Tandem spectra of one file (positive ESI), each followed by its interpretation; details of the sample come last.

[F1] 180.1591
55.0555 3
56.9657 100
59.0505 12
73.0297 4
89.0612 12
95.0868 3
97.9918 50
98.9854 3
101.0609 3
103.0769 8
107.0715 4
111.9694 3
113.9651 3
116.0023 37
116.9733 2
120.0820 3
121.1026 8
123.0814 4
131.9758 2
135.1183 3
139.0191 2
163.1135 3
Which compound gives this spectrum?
Best ion formula, uncertain: C8H22NO3+. Some main peaks are unassigned, so the spectrum may be mixed. Elutes at 309 s.

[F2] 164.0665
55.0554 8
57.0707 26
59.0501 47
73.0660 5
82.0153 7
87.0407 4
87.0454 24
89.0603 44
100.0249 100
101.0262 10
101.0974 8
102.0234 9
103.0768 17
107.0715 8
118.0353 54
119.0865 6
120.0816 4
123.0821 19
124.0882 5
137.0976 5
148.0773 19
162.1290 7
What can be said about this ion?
Reads as magnesium adduct ion (MgC6H10N3O+). This scan alone may not settle the call. (p = 0.88). Elutes at 311 s.

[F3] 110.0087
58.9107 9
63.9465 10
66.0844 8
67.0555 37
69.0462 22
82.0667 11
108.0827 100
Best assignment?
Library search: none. No confident formula. Elutes at 311 s.

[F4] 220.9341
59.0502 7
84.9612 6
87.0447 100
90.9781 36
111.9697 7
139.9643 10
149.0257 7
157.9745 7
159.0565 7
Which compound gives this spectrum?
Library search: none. No confident formula. Elutes at 312 s.

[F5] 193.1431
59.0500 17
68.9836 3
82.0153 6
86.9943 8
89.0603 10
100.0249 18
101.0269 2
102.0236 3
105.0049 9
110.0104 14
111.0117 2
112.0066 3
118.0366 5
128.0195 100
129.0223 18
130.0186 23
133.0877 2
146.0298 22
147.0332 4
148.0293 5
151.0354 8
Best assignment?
Best ion formula, uncertain: C12H18NO+. The selected precursor is its M+1 isotope peak. Elutes at 312 s.

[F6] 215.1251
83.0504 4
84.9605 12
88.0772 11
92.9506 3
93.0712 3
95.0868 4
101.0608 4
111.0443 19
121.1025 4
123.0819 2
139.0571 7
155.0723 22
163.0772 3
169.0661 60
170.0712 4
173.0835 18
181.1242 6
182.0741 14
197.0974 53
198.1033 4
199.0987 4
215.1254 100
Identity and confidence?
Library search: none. No confident formula. Elutes at 313 s.

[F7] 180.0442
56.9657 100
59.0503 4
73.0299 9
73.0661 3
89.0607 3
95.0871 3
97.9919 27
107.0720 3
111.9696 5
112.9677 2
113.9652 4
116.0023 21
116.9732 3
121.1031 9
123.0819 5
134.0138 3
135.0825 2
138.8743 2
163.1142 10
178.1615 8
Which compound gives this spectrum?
Reads as calcium adduct ion (CaC6H10N3O+). (p = 0.62). Elutes at 316 s.

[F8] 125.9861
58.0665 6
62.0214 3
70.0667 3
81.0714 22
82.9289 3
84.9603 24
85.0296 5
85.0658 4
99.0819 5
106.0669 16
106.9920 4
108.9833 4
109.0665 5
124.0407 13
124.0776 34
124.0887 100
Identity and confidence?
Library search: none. No confident formula. Elutes at 316 s.

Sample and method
Source given for the study: Law enforcement seizures, Powder
Study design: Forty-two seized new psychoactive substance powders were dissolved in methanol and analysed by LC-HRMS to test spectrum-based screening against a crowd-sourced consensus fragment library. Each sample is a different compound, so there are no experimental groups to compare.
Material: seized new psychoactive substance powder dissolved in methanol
Extract: methanol
Data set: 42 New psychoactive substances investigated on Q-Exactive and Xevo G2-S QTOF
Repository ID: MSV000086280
